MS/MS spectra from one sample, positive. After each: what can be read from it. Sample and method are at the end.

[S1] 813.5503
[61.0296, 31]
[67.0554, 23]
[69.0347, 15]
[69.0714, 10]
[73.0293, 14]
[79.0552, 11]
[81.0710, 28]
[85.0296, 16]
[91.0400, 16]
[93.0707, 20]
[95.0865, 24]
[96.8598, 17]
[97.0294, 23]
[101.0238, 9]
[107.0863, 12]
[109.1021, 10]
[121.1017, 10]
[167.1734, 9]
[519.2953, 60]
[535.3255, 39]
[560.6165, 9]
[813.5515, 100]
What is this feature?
Small ions: 97.0294 C5H5O2+, 95.0865 C7H11+, 93.0707 C7H9+, 91.0400 C3H7O3+, 81.0710 C6H9+.

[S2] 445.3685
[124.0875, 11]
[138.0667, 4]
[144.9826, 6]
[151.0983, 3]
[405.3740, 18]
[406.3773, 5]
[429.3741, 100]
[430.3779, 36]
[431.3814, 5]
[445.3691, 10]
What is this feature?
Ion formula C29H49O3+; adduct and structure open. A better scan would help confirm this.

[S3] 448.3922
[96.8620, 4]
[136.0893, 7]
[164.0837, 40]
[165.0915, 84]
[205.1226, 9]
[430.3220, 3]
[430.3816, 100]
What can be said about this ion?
Tentative formulas, best first: C25H55NO3P+ (84% of fragment height).

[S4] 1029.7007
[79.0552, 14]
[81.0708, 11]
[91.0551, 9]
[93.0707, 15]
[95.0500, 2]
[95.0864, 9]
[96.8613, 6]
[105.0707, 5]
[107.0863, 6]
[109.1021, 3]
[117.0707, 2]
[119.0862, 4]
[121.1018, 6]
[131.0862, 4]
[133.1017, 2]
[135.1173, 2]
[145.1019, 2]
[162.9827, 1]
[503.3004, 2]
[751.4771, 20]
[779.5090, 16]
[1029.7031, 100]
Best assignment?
Small ions: 95.0864 C7H11+, 93.0707 C7H9+, 91.0551 C7H7+, 81.0708 C6H9+, 79.0552 C6H7+.

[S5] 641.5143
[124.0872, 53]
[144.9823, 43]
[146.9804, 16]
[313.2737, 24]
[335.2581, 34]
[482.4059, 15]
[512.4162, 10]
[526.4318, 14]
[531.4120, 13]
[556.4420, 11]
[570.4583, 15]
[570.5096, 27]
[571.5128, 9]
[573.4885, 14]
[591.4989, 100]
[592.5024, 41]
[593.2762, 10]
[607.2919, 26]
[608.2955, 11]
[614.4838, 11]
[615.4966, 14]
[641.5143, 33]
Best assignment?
Ion formula probably C41H69O5+. A better scan would help confirm this.

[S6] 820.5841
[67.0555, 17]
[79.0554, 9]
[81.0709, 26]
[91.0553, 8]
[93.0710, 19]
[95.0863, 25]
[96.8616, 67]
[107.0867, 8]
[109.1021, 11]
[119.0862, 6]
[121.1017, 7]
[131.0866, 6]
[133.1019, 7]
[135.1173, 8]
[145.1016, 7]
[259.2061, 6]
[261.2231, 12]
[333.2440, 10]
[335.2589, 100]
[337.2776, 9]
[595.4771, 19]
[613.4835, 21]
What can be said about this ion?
Ion formula probably C47H83NO8P+. (p = 0.77).
